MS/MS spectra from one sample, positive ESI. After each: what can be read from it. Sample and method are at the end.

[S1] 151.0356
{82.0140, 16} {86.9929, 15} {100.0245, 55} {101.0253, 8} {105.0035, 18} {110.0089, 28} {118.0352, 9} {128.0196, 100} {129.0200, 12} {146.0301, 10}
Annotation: Probably not a sample metabolite as such: magnesium adduct ion, MgC5H7N2O2+. (p = 0.79). It comes off at 257 s.

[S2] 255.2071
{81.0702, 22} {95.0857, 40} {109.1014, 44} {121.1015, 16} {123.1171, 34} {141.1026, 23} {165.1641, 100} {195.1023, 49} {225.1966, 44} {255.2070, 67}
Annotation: Best ion formula, uncertain: C14H27N2O2+. (p = 0.81). It comes off at 222 s.
Fragment ions: 81.0702 C6H9+ | 95.0857 C7H11+ | 109.1014 C8H13+ | 121.1015 C9H13+ | 123.1171 C9H15+ | 141.1026 C7H13N2O+ | 165.1641 C12H21+ | 225.1966 C13H25N2O+ | 255.2070 precursor

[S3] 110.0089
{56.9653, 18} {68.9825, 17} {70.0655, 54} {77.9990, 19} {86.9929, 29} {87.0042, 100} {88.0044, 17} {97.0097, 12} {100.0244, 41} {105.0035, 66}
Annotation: Probably not a sample metabolite as such: magnesium adduct ion, MgC3H4NO2+. (p = 0.94). It comes off at 231 s.

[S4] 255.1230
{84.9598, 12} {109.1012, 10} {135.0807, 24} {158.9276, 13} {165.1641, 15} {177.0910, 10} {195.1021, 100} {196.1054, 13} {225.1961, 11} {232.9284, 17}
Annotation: Best ion formula, uncertain: C13H19O5+. (p = 0.82). It comes off at 221 s.
Fragment ions: 109.1012 C8H13+ | 135.0807 C9H11O+ | 177.0910 C11H13O2+ | 195.1021 C11H15O3+
Ranked candidates for C13H18O5 [M+H]+: COC(=O)C1=C(CCC(=O)O)C(=O)CCC1(C)C, p=14% | CC(=O)OC1CCC(=O)C2C(C(=O)O)CCCC12, p=4% | none of these, p=82%

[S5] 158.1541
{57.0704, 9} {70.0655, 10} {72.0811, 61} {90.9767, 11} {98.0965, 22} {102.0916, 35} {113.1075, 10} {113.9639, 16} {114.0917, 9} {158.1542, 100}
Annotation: Likely formula C9H19NO ([M+H]+, ion C9H20NO+). (p = 0.90). It comes off at 256 s.
Fragment ions: 57.0704 C4H9+ | 70.0655 C4H8N+ | 72.0811 C4H10N+ | 98.0965 C6H12N+ | 102.0916 C5H12NO+ | 114.0917 C6H12NO+ | 158.1542 precursor
Ranked candidates for C9H19NO [M+H]+: N-(2-methylpropyl)pentanamide, CCCCC(=O)NCC(C)C, p=11% | 3-methyl-N-(2-methylpropyl)butanamide, CC(C)CNC(=O)CC(C)C, p=8% | N,N-dibutylformamide, CCCCN(C=O)CCCC, p=4% | none of these, p=77%

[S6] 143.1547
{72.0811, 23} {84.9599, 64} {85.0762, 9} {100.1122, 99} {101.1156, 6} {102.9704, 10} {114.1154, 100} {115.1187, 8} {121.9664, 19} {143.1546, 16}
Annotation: Likely formula C8H18N2 ([M+H]+, ion C8H19N2+). (p = 0.75). It comes off at 243 s.
Fragment ions: 72.0811 C4H10N+ | 85.0762 C4H9N2+ | 100.1122 C6H14N+ | 143.1546 precursor

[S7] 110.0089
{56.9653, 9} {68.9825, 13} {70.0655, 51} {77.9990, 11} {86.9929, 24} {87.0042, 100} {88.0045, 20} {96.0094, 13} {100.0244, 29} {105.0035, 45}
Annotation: Probably not a sample metabolite as such: magnesium adduct ion, MgC3H4NO2+. (p = 0.94). It comes off at 252 s.

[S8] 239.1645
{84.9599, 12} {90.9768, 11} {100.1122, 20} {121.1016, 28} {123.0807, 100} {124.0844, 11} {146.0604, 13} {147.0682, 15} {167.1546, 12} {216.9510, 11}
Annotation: Likely formula C14H22O3 ([M+H]+, ion C14H23O3+). This scan alone may not settle the call. (p = 0.82). It comes off at 217 s.
Fragment ions: 121.1016 C9H13+ | 123.0807 C8H11O+

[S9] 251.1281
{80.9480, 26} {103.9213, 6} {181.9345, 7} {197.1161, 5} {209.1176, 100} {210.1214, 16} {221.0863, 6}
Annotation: The ion is C14H19O4+. This scan alone may not settle the call. (p = 0.91). It comes off at 238 s.
Fragment ions: 209.1176 C12H17O3+

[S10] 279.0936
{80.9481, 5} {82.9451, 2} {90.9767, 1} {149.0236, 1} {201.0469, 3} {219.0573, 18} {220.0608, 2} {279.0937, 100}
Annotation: Best ion formula, uncertain: C18H16OP+. This scan alone may not settle the call. It comes off at 252 s.

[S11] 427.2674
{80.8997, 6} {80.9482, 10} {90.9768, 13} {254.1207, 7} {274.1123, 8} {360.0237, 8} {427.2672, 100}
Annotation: The ion is C21H40NaO7+. This ion alone may not settle the call. It comes off at 250 s.

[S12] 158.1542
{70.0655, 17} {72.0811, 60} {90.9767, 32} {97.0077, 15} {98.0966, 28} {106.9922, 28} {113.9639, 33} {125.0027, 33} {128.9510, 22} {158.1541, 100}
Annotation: Best ion formula, uncertain: C9H20NO+. It comes off at 210 s.

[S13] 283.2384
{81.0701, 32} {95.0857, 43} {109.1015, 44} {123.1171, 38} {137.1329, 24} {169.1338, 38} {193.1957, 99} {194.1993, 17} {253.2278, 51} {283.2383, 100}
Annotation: Likely formula C16H30N2O2 ([M+H]+, ion C16H31N2O2+). (p = 0.85). It comes off at 256 s.
Fragment ions: 81.0701 C6H9+ | 95.0857 C7H11+ | 109.1015 C8H13+ | 123.1171 C9H15+ | 137.1329 C10H17+ | 169.1338 C9H17N2O+ | 193.1957 C14H25+ | 253.2278 C15H29N2O+ | 283.2383 precursor

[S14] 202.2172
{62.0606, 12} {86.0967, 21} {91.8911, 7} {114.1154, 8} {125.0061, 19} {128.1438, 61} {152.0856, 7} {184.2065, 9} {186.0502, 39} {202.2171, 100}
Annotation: Likely formula C12H27NO ([M+H]+, ion C12H28NO+). (p = 0.77). It comes off at 226 s.
Fragment ions: 62.0606 C2H8NO+ | 86.0967 C5H12N+ | 128.1438 C8H18N+ | 184.2065 C12H26N+ | 202.2171 precursor

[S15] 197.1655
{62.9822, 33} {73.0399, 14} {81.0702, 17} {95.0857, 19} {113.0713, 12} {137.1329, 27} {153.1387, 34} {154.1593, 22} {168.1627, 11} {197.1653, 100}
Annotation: Best ion formula, uncertain: C11H21N2O+. (p = 0.70). It comes off at 227 s.
Fragment ions: 73.0399 C2H5N2O+ | 81.0702 C6H9+ | 95.0857 C7H11+ | 113.0713 C5H9N2O+ | 137.1329 C10H17+ | 153.1387 C9H17N2+ | 154.1593 C10H20N+ | 197.1653 precursor
Ranked candidates for C11H20N2O [M+H]+: CC(C)=CCCC(C)=CCNC(N)=O (in silico), p=15% | none of these, p=85%

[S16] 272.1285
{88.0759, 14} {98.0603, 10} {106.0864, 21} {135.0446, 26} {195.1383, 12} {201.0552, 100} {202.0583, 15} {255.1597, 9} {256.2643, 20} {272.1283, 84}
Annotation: Tentatively Piperyline, O=C(C=CC=Cc1ccc2c(c1)OCO2)N1CCCC1 (C16H17NO3, [M+H]+). (p = 0.50). It comes off at 256 s.
Fragment ions: 88.0759 C4H10NO+ | 98.0603 C5H8NO+ | 106.0864 C4H12NO2+ | 135.0446 C8H7O2+ | 201.0552 C12H9O3+ | 272.1283 precursor
Ranked candidates for C16H17NO3 [M+H]+: Piperyline, O=C(C=CC=Cc1ccc2c(c1)OCO2)N1CCCC1, p=50% | none of these, p=50%

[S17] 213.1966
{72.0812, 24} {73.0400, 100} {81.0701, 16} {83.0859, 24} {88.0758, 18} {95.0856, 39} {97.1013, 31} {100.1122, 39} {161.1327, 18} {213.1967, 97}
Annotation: Likely formula C12H24N2O ([M+H]+, ion C12H25N2O+). (p = 0.86). It comes off at 223 s.
Fragment ions: 72.0812 C4H10N+ | 73.0400 C2H5N2O+ | 81.0701 C6H9+ | 83.0859 C6H11+ | 88.0758 C4H10NO+ | 95.0856 C7H11+ | 97.1013 C7H13+ | 100.1122 C6H14N+ | 213.1967 precursor

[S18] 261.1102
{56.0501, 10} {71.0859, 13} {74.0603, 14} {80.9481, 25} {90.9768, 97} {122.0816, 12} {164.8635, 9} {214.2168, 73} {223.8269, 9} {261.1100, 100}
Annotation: The ion is C13H18NaO4+. This ion alone may not settle the call. Some main peaks are unassigned, so the spectrum may be mixed. It comes off at 231 s.

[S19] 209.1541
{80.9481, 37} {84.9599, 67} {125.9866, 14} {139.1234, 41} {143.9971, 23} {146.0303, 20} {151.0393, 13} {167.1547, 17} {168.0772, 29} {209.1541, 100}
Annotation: Best ion formula, uncertain: C13H21O2+. This scan alone may not settle the call. Some main peaks are unassigned, so the spectrum may be mixed. It comes off at 225 s.

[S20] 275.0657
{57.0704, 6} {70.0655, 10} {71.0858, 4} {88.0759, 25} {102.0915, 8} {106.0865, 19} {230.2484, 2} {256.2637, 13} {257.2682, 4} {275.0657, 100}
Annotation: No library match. No formula scored well. Low-mass fragments fit 106.0865 C4H12NO2+, 88.0759 C4H10NO+, 71.0858 C5H11+, 70.0655 C4H8N+, 57.0704 C4H9+. Commonly read as 70.0655 (proline immonium), though other structures fit. It comes off at 257 s.

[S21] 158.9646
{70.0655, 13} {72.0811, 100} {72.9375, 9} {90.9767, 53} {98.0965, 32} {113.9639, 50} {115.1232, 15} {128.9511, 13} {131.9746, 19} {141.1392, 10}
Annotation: Reads as inorganic or metal-containing ion. This scan alone may not settle the call. (p = 0.78). It comes off at 241 s.

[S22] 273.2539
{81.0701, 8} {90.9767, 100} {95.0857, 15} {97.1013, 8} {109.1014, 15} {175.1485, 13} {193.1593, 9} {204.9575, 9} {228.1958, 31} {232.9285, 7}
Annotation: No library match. No formula scored well. Mass differences fit C2H7N to 228.1958. Low-mass fragments fit 109.1014 C8H13+, 97.1013 C7H13+, 95.0857 C7H11+, 81.0701 C6H9+. It comes off at 245 s.

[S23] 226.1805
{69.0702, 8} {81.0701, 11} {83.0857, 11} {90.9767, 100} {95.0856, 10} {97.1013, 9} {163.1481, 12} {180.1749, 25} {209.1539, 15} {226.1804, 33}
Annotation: Best ion formula, uncertain: C13H24NO2+. It comes off at 229 s.

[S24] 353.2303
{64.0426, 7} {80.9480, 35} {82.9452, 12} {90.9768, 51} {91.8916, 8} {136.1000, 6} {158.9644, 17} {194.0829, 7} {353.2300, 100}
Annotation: Best ion formula, uncertain: C18H34NaO5+. This scan alone may not settle the call. Some main peaks are unassigned, so the spectrum may be mixed. It comes off at 249 s.

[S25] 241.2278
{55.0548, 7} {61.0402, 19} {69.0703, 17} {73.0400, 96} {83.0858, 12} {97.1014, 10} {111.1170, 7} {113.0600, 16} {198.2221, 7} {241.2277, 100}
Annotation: Likely formula C14H28N2O ([M+H]+, ion C14H29N2O+). (p = 0.89). It comes off at 251 s.
Fragment ions: 55.0548 C4H7+ | 69.0703 C5H9+ | 73.0400 C2H5N2O+ | 83.0858 C6H11+ | 97.1014 C7H13+ | 111.1170 C8H15+ | 198.2221 C13H28N+ | 241.2277 precursor
Ranked candidates for C14H28N2O [M+H]+: 4-undecylimidazolidin-2-one, CCCCCCCCCCCC1CNC(=O)N1, p=8% | 5,5-dipentyl-1,3-diazinan-2-one, CCCCCC1(CCCCC)CNC(=O)NC1, p=7% | 4,5,6-tri(propan-2-yl)-1,3-diazepan-2-one, CC(C)C1CNC(=O)NC(C(C)C)C1C(C)C, p=4% | CCCCCC1(CCCCC)CCNC(=O)N1 (in silico), p=3% | none of these, p=78%

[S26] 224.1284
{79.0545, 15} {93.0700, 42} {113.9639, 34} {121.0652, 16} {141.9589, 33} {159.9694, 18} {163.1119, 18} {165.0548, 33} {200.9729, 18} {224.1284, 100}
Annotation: The ion is C12H18NO3+. It comes off at 226 s.

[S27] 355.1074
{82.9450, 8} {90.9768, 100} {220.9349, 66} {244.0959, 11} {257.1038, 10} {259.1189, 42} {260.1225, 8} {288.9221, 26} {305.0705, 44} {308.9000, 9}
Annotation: The ion is C14H19N4O5S+. This scan alone may not settle the call. Some main peaks are unassigned, so the spectrum may be mixed. It comes off at 226 s.

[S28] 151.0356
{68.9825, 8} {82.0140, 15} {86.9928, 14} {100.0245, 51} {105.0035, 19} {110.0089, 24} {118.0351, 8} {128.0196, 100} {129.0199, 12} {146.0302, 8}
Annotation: Probably not a sample metabolite as such: magnesium adduct ion, MgC5H7N2O2+. (p = 0.79). It comes off at 235 s.

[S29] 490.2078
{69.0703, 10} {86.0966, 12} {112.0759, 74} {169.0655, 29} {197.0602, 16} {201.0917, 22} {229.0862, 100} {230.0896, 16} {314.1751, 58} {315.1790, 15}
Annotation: Likely formula C25H31NO9 ([M+H]+, ion C25H32NO9+). (p = 0.89). It comes off at 218 s.
Fragment ions: 69.0703 C5H9+ | 86.0966 C5H12N+ | 112.0759 C6H10NO+ | 169.0655 C12H9O+ | 197.0602 C13H9O2+ | 201.0917 C13H13O2+ | 229.0862 C14H13O3+ | 314.1751 C19H24NO3+
Ranked candidates for C25H31NO9 [M+H]+: COc1cc(C=CC=CC=CC(=O)N2CCCCC2)ccc1OC1OC(C(=O)O)C(O)C(O)C1O (in silico), p=15% | none of these, p=85%

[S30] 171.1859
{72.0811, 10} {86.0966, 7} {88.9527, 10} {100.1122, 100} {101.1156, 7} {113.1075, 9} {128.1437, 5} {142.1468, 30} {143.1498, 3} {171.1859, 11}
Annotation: Likely formula C10H22N2 ([M+H]+, ion C10H23N2+). (p = 0.88). It comes off at 218 s.
Fragment ions: 72.0811 C4H10N+ | 86.0966 C5H12N+ | 100.1122 C6H14N+ | 113.1075 C6H13N2+ | 128.1437 C8H18N+ | 171.1859 precursor
Ranked candidates for C10H22N2 [M+H]+: N,N,N',N'-tetraethylethene-1,2-diamine, CCN(C=CN(CC)CC)CC, p=17% | none of these, p=83%

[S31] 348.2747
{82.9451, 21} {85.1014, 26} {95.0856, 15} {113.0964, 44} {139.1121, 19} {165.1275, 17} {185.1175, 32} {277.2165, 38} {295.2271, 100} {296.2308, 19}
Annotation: A weak lead: FA 18:1;O3, C18H34O5, [M+NH4]+. (p = 0.55). It comes off at 248 s.
Fragment ions: 85.1014 C6H13+ | 95.0856 C7H11+ | 113.0964 C7H13O+ | 139.1121 C9H15O+ | 165.1275 C11H17O+ | 185.1175 C10H17O3+ | 277.2165 C18H29O2+ | 295.2271 C18H31O3+

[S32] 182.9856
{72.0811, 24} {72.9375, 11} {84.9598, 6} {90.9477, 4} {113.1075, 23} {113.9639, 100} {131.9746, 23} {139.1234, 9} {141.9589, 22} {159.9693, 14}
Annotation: Reads as inorganic or metal-containing ion. (p = 0.80). It comes off at 241 s.

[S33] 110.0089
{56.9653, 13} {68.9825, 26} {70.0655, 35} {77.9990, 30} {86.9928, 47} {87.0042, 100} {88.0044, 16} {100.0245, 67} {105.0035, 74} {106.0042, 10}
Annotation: Probably not a sample metabolite as such: magnesium adduct ion, MgC3H4NO2+. (p = 0.78). It comes off at 210 s.

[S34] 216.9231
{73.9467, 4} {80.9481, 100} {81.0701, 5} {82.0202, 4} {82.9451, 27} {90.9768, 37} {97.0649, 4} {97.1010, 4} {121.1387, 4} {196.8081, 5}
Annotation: Probably not a sample metabolite as such: salt cluster ion, C2O2ClF3Na3+. (p = 0.97). It comes off at 216 s.

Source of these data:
Species: Homo sapiens
Acquired on: Q Exactive
Material: serum
Study: U19 T1000 Serum Untargeted Metabolomics
